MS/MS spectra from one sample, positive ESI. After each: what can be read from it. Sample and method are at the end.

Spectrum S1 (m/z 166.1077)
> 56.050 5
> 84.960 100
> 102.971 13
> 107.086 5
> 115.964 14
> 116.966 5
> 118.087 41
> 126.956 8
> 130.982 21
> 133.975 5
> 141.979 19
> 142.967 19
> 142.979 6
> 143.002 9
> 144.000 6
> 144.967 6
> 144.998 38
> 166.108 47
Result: Tentative composition C6H16NO4+. Much of the strong signal is not assigned to this ion. Observed at 8.8 min.

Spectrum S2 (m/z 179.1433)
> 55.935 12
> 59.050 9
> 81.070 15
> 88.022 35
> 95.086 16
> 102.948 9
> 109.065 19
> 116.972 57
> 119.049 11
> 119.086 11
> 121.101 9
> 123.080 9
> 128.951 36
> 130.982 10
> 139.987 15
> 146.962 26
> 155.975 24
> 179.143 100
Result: C12H19O+; most likely C12H18O as [M+H]+. No structure assigned. Observed at 8.8 min.

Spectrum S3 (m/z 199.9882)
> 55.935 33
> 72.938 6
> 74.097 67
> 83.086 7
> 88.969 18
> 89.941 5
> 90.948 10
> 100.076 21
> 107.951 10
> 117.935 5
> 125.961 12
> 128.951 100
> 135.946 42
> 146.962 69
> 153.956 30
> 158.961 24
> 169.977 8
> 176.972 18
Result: Likely inorganic or metal-containing ion. Estimated probability 0.80. Observed at 8.8 min.

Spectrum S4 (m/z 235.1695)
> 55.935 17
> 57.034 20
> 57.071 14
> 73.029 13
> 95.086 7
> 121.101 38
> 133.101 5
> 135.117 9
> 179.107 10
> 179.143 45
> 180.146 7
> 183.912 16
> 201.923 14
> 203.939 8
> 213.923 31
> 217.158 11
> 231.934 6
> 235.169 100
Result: C15H23O2+; most likely C15H22O2 as [M+H]+. No structure assigned. Estimated probability 0.83. Observed at 8.9 min.
Peaks: m/z 57.034 C3H5O+ | m/z 57.071 C4H9+ | m/z 73.029 C3H5O2+ | m/z 95.086 C7H11+ | m/z 121.101 C9H13+ | m/z 133.101 C10H13+ | m/z 135.117 C10H15+ | m/z 179.107 C11H15O2+ | m/z 179.143 C12H19O+ | m/z 235.169 C15H23O2+ (precursor)

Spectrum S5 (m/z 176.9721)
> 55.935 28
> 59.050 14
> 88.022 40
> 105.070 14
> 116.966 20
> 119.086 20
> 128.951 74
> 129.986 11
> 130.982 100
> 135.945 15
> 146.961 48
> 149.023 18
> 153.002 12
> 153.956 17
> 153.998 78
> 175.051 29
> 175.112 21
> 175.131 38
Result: Likely inorganic or metal-containing ion. A better scan would help confirm this. Estimated probability 0.78. Observed at 8.9 min.

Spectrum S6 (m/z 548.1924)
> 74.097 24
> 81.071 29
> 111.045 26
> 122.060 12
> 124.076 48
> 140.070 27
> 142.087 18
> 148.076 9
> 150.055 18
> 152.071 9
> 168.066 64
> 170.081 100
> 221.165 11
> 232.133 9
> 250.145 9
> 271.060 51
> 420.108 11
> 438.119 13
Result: Low-mass fragments fit 170.081 C8H12NO3+, 168.066 C8H10NO3+, 152.071 C8H10NO2+, 142.087 C7H12NO2+, 124.076 C7H10NO+, 122.060 C7H8NO+, 111.045 C6H7O2+, 74.097 C4H12N+. No formula scored well. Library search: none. Observed at 8.9 min.

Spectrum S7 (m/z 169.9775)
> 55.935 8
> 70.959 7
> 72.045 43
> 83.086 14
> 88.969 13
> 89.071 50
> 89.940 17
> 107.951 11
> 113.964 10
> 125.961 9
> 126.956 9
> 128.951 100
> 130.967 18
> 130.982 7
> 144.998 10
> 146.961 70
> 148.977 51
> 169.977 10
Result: Likely inorganic or metal-containing ion. Estimated probability 0.80. Observed at 8.9 min.

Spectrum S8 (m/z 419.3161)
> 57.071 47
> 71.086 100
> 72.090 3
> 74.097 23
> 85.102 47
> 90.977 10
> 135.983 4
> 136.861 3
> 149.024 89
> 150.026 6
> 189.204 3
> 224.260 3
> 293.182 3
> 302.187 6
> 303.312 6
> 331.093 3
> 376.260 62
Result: C26H43O4+; most likely C26H42O4 as [M+H]+. No structure assigned. Class: Benzene and substituted derivatives. Estimated probability 0.95. Observed at 9.0 min.
Ranked candidates for C26H42O4 [M+H]+: Diisononyl phthalate, CC(C)CCCCCCOC(=O)c1ccccc1C(=O)OCCCCCCC(C)C 0.30 | Bis(3,5,5-trimethylhexyl) phthalate, CC(CCOC(=O)c1ccccc1C(=O)OCCC(C)CC(C)(C)C)CC(C)(C)C 0.05 | bis(2,4-dimethylheptyl) benzene-1,2-dicarboxylate, CCCC(C)CC(C)COC(=O)c1ccccc1C(=O)OCC(C)CC(C)CCC 0.03 | not listed 0.62
Peaks: m/z 57.071 C4H9+ | m/z 71.086 C5H11+ | m/z 85.102 C6H13+ | m/z 149.024 C8H5O3+

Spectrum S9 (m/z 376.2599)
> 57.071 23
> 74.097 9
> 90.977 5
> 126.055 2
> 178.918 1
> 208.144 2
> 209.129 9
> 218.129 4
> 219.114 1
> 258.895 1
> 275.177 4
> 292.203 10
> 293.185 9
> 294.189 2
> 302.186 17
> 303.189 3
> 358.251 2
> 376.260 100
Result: [M+H]+ of C21H33N3O3, probably CC(C)(C)C(=O)Nc1cc(NC(=O)C(C)(C)C)cc(NC(=O)C(C)(C)C)c1. Estimated probability 0.73. Observed at 9.0 min.
Ranked candidates for C21H33N3O3 [M+H]+: CC(C)(C)C(=O)Nc1cc(NC(=O)C(C)(C)C)cc(NC(=O)C(C)(C)C)c1 0.73 | not listed 0.27
Peaks: m/z 57.071 C4H9+ (piece *C(C)(C)C) | m/z 74.097 C4H12N+ | m/z 126.055 C6H8NO2+ | m/z 208.144 C11H18N3O+ | m/z 209.129 C11H17N2O2+ | m/z 218.129 C12H16N3O+ | m/z 219.114 C12H15N2O2+ | m/z 275.177 C16H23N2O2+ (piece *c1cc(NC(=O)C(C)(C)C)cc(NC(=O)C(C)(C)C)c1) | m/z 292.203 C16H26N3O2+ (piece *Nc1cc(NC(=O)C(C)(C)C)cc(NC(=O)C(C)(C)C)c1) | m/z 302.186 C17H24N3O2+ | m/z 376.260 C21H34N3O3+ (precursor)

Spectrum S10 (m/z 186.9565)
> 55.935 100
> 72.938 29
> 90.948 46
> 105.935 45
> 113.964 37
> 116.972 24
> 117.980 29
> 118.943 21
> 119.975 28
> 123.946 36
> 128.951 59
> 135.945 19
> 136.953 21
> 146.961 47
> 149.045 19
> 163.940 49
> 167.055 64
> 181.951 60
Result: Likely inorganic or metal-containing ion. Estimated probability 0.80. Observed at 9.0 min.

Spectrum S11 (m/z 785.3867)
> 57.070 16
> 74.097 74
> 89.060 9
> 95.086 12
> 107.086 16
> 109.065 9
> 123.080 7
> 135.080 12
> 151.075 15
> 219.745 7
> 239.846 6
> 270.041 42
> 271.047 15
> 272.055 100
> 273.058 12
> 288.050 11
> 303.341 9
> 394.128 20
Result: Low-mass fragments fit 135.080 C9H11O+, 123.080 C8H11O+, 109.065 C7H9O+, 107.086 C8H11+, 95.086 C7H11+, 89.060 C4H9O2+. No formula scored well. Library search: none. Observed at 9.0 min.

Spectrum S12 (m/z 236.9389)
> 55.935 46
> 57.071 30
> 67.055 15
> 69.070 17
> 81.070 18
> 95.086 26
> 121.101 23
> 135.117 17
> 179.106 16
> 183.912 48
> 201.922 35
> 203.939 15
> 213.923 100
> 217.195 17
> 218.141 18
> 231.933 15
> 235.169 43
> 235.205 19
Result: Likely inorganic or metal-containing ion. A better scan would help confirm this. Estimated probability 0.78. Observed at 9.0 min.

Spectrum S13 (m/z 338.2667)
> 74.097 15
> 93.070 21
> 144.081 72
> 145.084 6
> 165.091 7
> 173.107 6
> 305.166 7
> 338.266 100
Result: Low-mass fragments fit 93.070 C7H9+, 74.097 C4H12N+. No formula scored well. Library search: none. Observed at 9.0 min.

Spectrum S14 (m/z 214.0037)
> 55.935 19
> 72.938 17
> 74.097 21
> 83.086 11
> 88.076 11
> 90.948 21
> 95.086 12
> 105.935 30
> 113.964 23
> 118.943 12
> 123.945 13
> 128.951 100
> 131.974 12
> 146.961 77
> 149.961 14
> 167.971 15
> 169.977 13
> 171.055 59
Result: Likely inorganic or metal-containing ion. Estimated probability 0.80. Observed at 9.0 min.

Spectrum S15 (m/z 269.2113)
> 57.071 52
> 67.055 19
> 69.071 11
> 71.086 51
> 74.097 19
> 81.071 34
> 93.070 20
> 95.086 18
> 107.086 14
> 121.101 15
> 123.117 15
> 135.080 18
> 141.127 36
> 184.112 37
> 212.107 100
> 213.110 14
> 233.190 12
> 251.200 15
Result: Composition C16H29O3+; not identified further. Estimated probability 0.94. Observed at 9.0 min.
Peaks: m/z 57.071 C4H9+ | m/z 67.055 C5H7+ | m/z 69.071 C5H9+ | m/z 71.086 C5H11+ | m/z 81.071 C6H9+ | m/z 93.070 C7H9+ | m/z 95.086 C7H11+ | m/z 107.086 C8H11+ | m/z 121.101 C9H13+ | m/z 123.117 C9H15+ | m/z 135.080 C9H11O+ | m/z 141.127 C9H17O+ | m/z 233.190 C16H25O+ | m/z 251.200 C16H27O2+

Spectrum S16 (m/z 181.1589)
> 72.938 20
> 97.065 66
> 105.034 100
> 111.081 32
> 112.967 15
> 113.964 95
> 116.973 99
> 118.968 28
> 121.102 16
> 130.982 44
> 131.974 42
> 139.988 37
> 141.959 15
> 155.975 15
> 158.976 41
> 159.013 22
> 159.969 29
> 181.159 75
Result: Composition C12H21O+; not identified further. A better scan would help confirm this. Much of the strong signal is not assigned to this ion. Observed at 9.1 min.

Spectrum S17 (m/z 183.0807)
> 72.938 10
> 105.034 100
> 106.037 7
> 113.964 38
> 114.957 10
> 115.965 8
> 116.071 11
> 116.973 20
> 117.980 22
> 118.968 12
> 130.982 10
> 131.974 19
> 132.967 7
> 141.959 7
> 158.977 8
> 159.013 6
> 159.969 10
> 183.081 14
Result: [M+H]+ of C13H10O, probably Benzophenone, O=C(c1ccccc1)c1ccccc1. Much of the strong signal is not assigned to this ion. Observed at 9.1 min.

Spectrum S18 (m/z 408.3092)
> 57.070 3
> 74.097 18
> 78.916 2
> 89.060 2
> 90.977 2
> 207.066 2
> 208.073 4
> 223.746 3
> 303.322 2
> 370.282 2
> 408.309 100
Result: Low-mass fragments fit 89.060 C4H9O2+, 57.070 C4H9+. No formula scored well. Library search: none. Observed at 9.1 min.

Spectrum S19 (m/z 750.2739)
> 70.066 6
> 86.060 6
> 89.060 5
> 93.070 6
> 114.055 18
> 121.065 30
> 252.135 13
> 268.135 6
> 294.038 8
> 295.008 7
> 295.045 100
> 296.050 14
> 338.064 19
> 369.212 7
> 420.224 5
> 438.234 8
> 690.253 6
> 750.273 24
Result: Low-mass fragments fit 121.065 C8H9O+, 114.055 C5H8NO2+, 93.070 C7H9+, 89.060 C4H9O2+, 86.060 C4H8NO+, 70.066 C4H8N+. No formula scored well. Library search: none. Observed at 9.1 min.

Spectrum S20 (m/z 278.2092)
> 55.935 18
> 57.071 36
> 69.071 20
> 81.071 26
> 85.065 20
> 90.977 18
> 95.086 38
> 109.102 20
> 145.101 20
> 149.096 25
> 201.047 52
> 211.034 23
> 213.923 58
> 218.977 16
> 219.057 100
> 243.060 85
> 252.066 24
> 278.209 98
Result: Low-mass fragments fit 109.102 C8H13+, 95.086 C7H11+, 85.065 C5H9O+. No formula scored well. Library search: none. Observed at 9.1 min.

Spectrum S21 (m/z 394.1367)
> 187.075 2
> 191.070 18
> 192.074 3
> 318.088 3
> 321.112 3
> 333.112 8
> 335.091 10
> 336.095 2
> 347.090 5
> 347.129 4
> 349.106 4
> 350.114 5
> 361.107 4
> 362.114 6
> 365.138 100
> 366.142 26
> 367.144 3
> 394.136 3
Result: Likely metal adduct ion. Estimated probability 0.67. Observed at 9.2 min.

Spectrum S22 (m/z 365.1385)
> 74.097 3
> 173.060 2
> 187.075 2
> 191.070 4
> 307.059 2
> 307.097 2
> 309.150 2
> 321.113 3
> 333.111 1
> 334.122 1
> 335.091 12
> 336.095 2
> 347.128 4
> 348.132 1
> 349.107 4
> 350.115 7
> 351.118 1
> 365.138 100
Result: C22H21O5+; most likely C22H20O5 as [M+H]+. No structure assigned. Estimated probability 0.95. Observed at 9.2 min.
Peaks: m/z 173.060 C11H9O2+ | m/z 187.075 C12H11O2+ | m/z 191.070 C11H11O3+ | m/z 307.097 C19H15O4+ | m/z 309.150 C20H21O3+ | m/z 321.113 C20H17O4+ | m/z 347.128 C22H19O4+ | m/z 349.107 C21H17O5+ | m/z 350.115 C21H18O5+• | m/z 365.138 C22H21O5+ (precursor)

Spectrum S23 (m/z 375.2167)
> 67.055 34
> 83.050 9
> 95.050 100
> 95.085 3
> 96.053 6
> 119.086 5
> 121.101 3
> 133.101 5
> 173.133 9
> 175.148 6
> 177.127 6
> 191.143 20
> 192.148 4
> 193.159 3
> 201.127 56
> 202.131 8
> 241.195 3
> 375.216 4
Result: Likely Forskolin, C=CC1(C)CC(=O)C2(O)C(C)(O1)C(OC(C)=O)C(O)C1C(C)(C)CCC(O)C12C or a close isomer (C22H34O7, [M+H-2H2O]+). Estimated probability 0.72. Observed at 9.2 min.
Ranked candidates: Forskolin, C=CC1(C)CC(=O)C2(O)C(C)(O1)C(OC(C)=O)C(O)C1C(C)(C)CCC(O)C12C as [M+H-2H2O]+ 0.38 | C=CC1(C)CC(=O)C2(O)C(C)(O1)C(OC(C)=O)C=C1C(C)(C)CCC(O)C12C as [M+H-H2O]+ 0.14 | Isoforskolin, C=CC1(C)CC(=O)C2(O)C(C)(O1)C(O)C(OC(C)=O)C1C(C)(C)CCC(O)C12C as [M+H-2H2O]+ 0.11 | not listed 0.37
Peaks: m/z 67.055 C5H7+ | m/z 83.050 C5H7O+ | m/z 95.050 C6H7O+ | m/z 119.086 C9H11+ | m/z 133.101 C10H13+ | m/z 173.133 C13H17+ | m/z 175.148 C13H19+ | m/z 177.127 C12H17O+ | m/z 191.143 C13H19O+ | m/z 201.127 C14H17O+ | m/z 375.216 C22H31O5+ (precursor)

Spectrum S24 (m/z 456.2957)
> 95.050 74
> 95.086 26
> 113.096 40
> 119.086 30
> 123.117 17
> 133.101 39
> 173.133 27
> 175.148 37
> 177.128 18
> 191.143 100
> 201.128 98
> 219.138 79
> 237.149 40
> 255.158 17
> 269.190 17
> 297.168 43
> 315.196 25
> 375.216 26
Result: [M+NH4]+ of C24H38O7; a weak lead is C=CC1(C)CC(=O)C2(O)C(C)(O1)C(OC(=O)CCC)C(O)C1C(C)(C)CCC(O)C12C or something close to it. Class: Prenol lipids. Estimated probability 0.52. Observed at 9.2 min.
Peaks: m/z 95.050 C6H7O+ | m/z 95.086 C7H11+ | m/z 113.096 C7H13O+ | m/z 119.086 C9H11+ | m/z 123.117 C9H15+ | m/z 133.101 C10H13+ | m/z 173.133 C13H17+ | m/z 175.148 C13H19+ | m/z 177.128 C12H17O+ | m/z 191.143 C13H19O+ | m/z 201.128 C14H17O+ | m/z 219.138 C14H19O2+ | m/z 237.149 C14H21O3+ | m/z 375.216 C22H31O5+

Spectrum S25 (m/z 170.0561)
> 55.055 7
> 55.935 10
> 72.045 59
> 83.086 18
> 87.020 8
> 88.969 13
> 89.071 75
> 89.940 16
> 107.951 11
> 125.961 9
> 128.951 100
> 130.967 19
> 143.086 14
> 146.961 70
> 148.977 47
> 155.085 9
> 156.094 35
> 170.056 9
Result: Tentative composition C6H8N3O3+. This spectrum alone may not be enough to confirm it. Much of the strong signal is not assigned to this ion. Observed at 9.2 min.

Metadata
Acquired on: Q Exactive HF
Study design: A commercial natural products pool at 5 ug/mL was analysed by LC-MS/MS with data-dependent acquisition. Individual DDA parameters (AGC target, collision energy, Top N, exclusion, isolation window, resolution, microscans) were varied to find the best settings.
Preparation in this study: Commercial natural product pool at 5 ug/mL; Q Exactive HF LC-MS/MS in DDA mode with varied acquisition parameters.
Dose: 5 ug/mL
Method: DDA, isolation window setting 4
Material: commercial natural products pool
Dataset: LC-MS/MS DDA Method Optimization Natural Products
